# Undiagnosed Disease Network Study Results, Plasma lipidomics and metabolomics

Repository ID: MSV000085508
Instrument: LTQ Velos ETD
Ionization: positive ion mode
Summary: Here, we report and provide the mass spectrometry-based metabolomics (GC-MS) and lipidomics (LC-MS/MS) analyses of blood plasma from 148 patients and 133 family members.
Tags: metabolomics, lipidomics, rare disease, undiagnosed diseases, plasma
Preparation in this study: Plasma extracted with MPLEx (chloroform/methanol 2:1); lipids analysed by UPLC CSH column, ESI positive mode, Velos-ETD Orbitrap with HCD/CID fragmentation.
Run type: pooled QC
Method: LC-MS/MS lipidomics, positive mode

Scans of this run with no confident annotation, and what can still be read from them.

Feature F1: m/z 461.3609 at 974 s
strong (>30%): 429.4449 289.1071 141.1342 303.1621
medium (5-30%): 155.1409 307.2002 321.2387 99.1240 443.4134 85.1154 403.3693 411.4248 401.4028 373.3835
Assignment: Ion formula probably C29H49O4+. This scan alone may not settle the call. Some main peaks are unassigned, so the spectrum may be mixed.

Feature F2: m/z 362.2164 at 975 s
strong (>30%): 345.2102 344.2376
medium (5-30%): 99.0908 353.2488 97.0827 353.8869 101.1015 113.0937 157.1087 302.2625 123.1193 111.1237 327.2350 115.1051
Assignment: Ion formula C17H32NO7+; adduct and structure open. This scan alone may not settle the call.

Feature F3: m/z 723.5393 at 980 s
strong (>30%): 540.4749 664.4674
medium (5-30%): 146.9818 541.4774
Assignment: Precursor loses C3H9N to 664.4674. A weak lead: SM 34:2;O2, C39H77N2O6P, [M+Na]+.

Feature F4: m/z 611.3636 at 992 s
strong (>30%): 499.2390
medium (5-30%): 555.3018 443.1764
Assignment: Precursor loses C4H8 to 555.3018. Ion formula probably C40H52O3P+. Class: Benzene and substituted derivatives.
Chance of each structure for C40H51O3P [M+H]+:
CC(C)(C)c1ccc(OP(Oc2ccc(-c3ccccc3)cc2)Oc2ccc(C(C)(C)C)cc2C(C)(C)C)c(C(C)(C)C)c1 (in silico): 10%
something else: 90%

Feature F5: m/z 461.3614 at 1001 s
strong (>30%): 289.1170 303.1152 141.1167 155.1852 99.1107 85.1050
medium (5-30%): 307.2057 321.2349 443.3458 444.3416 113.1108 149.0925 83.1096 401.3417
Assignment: Ion formula C29H49O4+; adduct and structure open. This scan alone may not settle the call. Some main peaks are unassigned, so the spectrum may be mixed.

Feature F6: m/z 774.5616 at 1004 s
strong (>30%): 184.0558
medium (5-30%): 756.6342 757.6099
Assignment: Ion formula probably C42H81NO9P+. This scan alone may not settle the call. Some main peaks are unassigned, so the spectrum may be mixed.

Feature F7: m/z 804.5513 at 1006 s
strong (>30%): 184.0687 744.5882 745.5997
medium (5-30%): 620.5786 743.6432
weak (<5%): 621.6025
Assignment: Ion formula C46H79NO8P+; adduct and structure open. Some main peaks are unassigned, so the spectrum may be mixed.

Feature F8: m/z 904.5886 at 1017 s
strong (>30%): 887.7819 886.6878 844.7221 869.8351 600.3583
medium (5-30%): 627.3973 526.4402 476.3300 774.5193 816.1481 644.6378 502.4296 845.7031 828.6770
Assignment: Ion formula probably C47H87NO13P+. This scan alone may not settle the call.

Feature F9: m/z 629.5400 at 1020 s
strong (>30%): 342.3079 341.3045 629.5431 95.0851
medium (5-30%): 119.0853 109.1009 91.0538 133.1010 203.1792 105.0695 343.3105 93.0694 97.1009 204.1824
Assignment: Ion formula probably C41H71O4+. The selected precursor is its M+2 isotope peak.

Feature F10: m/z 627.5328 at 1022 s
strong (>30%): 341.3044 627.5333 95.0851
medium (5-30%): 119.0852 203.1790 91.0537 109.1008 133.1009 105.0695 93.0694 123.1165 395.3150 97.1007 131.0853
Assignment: Ion formula probably C41H71O4+.

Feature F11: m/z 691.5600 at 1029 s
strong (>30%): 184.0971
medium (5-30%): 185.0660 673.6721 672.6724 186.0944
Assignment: Likely inorganic or metal-containing ion. This scan alone may not settle the call.

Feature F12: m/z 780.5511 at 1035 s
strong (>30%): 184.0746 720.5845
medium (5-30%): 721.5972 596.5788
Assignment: Probably PC 36:5, C44H78NO8P, as [M+H]+.

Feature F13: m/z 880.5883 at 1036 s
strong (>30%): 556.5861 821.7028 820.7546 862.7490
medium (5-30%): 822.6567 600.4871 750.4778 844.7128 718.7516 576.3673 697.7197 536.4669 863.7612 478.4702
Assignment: Ion formula probably C45H87NO13P+. This scan alone may not settle the call.

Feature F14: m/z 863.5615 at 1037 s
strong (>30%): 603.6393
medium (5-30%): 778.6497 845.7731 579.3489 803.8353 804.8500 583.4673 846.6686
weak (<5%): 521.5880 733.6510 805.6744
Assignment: Ion formula probably C45H84O13P+. This scan alone may not settle the call.

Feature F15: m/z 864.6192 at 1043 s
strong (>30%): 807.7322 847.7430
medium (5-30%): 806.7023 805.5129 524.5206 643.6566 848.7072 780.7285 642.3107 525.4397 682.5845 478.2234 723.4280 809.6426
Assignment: Ion formula probably C46H90NO11S+. This scan alone may not settle the call. Some main peaks are unassigned, so the spectrum may be mixed.

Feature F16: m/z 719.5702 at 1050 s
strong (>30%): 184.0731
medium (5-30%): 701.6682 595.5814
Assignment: A weak lead: SM 34:1;O3, C39H79N2O7P, [M+H]+. This scan alone may not settle the call.

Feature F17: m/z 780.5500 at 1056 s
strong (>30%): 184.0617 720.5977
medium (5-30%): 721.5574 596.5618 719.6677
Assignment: Ion formula probably C44H79NO8P+. This scan alone may not settle the call.

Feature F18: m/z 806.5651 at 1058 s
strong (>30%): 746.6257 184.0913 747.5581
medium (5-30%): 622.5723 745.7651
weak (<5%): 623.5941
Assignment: Ion formula probably C46H81NO8P+. This scan alone may not settle the call. Some main peaks are unassigned, so the spectrum may be mixed.

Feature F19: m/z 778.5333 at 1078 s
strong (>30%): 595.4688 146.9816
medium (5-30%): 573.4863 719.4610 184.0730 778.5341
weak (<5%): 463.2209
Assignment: Precursor loses C3H9N to 719.4610. Ion formula probably C42H78NNaO8P+. Class: Glycerophospholipids.

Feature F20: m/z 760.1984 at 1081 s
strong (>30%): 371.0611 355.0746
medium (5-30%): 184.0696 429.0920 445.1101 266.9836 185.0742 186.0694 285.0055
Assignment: Likely siloxane background ion. This scan alone may not settle the call.

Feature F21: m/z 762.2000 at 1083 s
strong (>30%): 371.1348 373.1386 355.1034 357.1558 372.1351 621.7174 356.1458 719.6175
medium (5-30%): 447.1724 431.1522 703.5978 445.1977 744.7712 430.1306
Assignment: Likely siloxane background ion. This scan alone may not settle the call.

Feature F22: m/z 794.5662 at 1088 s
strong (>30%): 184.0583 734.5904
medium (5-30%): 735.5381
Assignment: Ion formula probably C45H81NO8P+. This scan alone may not settle the call.

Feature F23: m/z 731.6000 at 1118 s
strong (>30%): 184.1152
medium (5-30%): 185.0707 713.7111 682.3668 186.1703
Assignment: Ion formula probably C41H84N2O6P+. This scan alone may not settle the call. Some main peaks are unassigned, so the spectrum may be mixed.

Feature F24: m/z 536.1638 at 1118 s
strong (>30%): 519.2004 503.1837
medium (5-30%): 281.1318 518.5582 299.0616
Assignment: Likely siloxane background ion. This scan alone may not settle the call.

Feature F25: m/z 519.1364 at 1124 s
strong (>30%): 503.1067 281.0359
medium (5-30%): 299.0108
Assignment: Likely siloxane background ion. This scan alone may not settle the call.

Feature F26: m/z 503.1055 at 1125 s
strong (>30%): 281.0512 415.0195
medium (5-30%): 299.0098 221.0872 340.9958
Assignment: Likely siloxane background ion. This scan alone may not settle the call.

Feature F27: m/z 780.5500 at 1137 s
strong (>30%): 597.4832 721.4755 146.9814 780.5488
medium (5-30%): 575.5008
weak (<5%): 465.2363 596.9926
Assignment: Precursor loses C3H9N to 721.4755. C42H80NNaO8P+; most likely C42H80NO8P as [M+Na]+. No structure assigned.

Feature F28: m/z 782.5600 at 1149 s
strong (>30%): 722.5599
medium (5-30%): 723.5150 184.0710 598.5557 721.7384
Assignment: A weak lead: PC 34:1, C42H82NO8P, [M+Na]+. This scan alone may not settle the call.

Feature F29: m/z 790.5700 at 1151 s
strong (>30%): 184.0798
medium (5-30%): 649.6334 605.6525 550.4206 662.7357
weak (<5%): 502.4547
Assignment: Ion formula probably C46H81NO7P+. This scan alone may not settle the call.
